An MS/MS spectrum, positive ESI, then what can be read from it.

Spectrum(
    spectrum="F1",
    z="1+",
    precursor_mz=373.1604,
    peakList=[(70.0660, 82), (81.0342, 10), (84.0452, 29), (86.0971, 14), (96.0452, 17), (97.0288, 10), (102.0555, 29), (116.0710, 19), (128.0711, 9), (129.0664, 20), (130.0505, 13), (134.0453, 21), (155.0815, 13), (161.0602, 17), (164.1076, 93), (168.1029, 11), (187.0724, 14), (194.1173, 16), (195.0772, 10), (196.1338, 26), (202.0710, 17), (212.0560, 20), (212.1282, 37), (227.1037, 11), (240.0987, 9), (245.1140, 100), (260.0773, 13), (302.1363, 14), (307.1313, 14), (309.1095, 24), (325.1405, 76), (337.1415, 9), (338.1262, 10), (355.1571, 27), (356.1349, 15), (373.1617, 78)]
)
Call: C16H25N2O8+; most likely C16H24N2O8 as [M+H]+. No structure assigned. Eluted at 4.7 min.
Peaks:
- 70.0660 C4H8N+
- 81.0342 C5H5O+
- 84.0452 C4H6NO+
- 86.0971 C5H12N+
- 96.0452 C5H6NO+
- 97.0288 C5H5O2+
- 102.0555 C4H8NO2+
- 116.0710 C5H10NO2+
- 128.0711 C6H10NO2+
- 129.0664 C5H9N2O2+
- 130.0505 C5H8NO3+
- 134.0453 C4H8NO4+
- 155.0815 C7H11N2O2+
- 161.0602 C10H9O2+
- 164.1076 C10H14NO+
- 168.1029 C9H14NO2+
- 187.0724 C7H11N2O4+
- 195.0772 C9H11N2O3+
- 196.1338 C11H18NO2+
- 202.0710 C8H12NO5+
- 212.0560 C9H10NO5+
- 212.1282 C11H18NO3+
- 227.1037 C10H15N2O4+
- 245.1140 C10H17N2O5+
- 260.0773 C10H14NO7+
- 302.1363 C14H22O7+•
- 307.1313 C15H19N2O5+ (CH6O3 lost)
- 309.1095 C14H17N2O6+ (C2H8O2 lost)
- 325.1405 C15H21N2O6+ (CH4O2 lost)
- 337.1415 C16H21N2O6+ (2 H2O lost)
- 338.1262 C16H20NO7+ (H2O + NH3 lost)
- 356.1349 C16H22NO8+ (NH3 lost)
- 373.1617 C16H25N2O8+ precursor

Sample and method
Source given for the study: cereal vinegar sediment (food)
Acquired on: Q Exactive HF-X
Study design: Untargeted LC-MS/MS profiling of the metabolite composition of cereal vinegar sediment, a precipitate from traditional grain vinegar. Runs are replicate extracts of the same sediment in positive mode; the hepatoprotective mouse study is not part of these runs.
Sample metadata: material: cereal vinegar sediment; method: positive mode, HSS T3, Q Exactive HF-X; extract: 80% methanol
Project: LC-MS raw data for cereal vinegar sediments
